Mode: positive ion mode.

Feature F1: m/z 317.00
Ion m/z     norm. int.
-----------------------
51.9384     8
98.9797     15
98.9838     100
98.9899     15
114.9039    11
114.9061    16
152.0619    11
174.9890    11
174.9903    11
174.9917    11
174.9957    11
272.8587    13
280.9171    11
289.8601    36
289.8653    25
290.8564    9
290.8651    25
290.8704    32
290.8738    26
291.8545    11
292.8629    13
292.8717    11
Reads as inorganic or metal-containing ion. (p = 0.65). Retention time: 1414 s.

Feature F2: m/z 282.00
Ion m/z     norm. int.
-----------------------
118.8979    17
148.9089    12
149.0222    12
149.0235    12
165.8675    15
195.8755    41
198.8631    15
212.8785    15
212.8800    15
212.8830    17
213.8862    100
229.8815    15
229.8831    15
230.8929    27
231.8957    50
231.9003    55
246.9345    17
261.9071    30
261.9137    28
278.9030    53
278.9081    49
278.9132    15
Reads as inorganic or metal-containing ion. (p = 0.80). Retention time: 1415 s.

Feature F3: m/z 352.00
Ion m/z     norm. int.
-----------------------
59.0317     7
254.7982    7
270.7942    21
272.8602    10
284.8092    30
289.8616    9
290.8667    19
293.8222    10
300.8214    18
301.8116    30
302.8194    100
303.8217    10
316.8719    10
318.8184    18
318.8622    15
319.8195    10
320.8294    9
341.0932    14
Reads as inorganic or metal-containing ion. (p = 0.80). Retention time: 1414 s.

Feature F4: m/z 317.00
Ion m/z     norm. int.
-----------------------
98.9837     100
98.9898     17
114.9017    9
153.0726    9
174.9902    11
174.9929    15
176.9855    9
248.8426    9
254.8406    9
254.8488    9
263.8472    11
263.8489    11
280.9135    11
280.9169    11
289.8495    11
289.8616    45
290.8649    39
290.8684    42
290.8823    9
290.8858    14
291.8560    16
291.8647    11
Reads as inorganic or metal-containing ion. (p = 0.80). Retention time: 1414 s.

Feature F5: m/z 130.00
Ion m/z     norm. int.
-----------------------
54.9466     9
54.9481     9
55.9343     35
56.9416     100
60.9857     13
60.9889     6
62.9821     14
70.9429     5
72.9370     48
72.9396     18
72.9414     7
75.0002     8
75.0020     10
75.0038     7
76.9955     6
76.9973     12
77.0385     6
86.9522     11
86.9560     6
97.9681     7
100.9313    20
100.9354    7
Reads as inorganic or metal-containing ion. (p = 0.80). Retention time: 1414 s.

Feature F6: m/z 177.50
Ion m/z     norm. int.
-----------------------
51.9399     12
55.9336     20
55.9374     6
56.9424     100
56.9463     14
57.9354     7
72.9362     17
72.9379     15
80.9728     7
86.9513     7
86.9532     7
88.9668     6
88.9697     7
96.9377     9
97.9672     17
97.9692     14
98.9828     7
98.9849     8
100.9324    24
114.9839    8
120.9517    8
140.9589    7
Reads as inorganic or metal-containing ion. (p = 0.80). Retention time: 1415 s.

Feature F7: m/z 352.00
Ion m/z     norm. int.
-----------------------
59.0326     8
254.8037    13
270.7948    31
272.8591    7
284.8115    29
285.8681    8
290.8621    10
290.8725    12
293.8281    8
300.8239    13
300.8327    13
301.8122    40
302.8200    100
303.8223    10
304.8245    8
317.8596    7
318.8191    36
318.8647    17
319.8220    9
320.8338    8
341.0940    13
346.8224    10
Reads as inorganic or metal-containing ion. (p = 0.80). Retention time: 1415 s.

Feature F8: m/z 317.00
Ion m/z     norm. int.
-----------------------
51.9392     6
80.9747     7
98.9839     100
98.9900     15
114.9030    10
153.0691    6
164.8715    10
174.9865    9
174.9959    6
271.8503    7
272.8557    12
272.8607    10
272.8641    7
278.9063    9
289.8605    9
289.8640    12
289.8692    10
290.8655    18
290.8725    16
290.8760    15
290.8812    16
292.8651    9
Reads as inorganic or metal-containing ion. (p = 0.65). Retention time: 1415 s.

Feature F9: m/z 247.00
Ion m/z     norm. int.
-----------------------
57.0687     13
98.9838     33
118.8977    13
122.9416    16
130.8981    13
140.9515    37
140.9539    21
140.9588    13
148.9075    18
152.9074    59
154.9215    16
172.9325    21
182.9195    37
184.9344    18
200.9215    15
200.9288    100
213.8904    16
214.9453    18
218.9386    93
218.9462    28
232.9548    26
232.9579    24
Reads as inorganic or metal-containing ion. (p = 0.80). Retention time: 1414 s.

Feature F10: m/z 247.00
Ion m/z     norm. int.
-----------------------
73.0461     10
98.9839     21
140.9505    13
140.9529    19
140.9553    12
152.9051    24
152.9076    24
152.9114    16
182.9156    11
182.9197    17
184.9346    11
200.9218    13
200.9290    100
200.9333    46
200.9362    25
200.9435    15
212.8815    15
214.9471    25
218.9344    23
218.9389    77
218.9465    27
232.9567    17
Reads as inorganic or metal-containing ion. (p = 0.80). Retention time: 1415 s.

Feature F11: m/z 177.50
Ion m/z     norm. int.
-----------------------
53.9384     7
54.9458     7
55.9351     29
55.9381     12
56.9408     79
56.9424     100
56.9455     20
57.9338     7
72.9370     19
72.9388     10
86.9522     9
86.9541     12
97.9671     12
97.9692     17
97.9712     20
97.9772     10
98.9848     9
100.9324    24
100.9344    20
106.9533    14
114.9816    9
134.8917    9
Reads as inorganic or metal-containing ion. This scan alone may not settle the call. (p = 0.78). Retention time: 1414 s.

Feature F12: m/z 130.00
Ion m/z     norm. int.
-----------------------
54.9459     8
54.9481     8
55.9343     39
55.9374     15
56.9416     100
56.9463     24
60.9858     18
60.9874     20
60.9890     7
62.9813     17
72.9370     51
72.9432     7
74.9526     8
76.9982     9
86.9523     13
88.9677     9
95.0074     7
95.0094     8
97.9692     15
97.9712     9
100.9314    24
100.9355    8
Reads as inorganic or metal-containing ion. (p = 0.80). Retention time: 1415 s.

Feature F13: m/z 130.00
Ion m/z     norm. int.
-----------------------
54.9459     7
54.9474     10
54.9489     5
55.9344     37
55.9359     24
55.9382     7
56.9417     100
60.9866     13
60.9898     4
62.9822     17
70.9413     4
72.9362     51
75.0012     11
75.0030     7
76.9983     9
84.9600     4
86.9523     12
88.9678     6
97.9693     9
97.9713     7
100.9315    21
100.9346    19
Reads as inorganic or metal-containing ion. (p = 0.80). Retention time: 1415 s.

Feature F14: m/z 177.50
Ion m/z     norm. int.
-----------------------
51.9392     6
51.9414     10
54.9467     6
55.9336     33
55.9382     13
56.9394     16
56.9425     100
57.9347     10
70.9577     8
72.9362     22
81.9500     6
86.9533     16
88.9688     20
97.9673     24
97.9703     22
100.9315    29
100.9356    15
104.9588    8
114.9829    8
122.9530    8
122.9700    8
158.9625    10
Reads as inorganic or metal-containing ion. (p = 0.80). Retention time: 1415 s.

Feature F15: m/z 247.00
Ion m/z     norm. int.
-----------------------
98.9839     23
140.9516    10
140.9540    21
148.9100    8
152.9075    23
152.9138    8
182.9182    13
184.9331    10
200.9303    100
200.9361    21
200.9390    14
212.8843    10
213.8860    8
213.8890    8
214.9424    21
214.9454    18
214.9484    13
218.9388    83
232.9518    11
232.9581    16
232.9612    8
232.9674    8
Reads as inorganic or metal-containing ion. (p = 0.80). Retention time: 1415 s.

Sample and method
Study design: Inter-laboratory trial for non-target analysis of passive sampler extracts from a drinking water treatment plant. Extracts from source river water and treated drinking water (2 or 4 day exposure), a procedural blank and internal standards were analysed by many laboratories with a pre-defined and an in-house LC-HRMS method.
Run type: blank
Method: in-house method, reversed-phase LC-HRMS
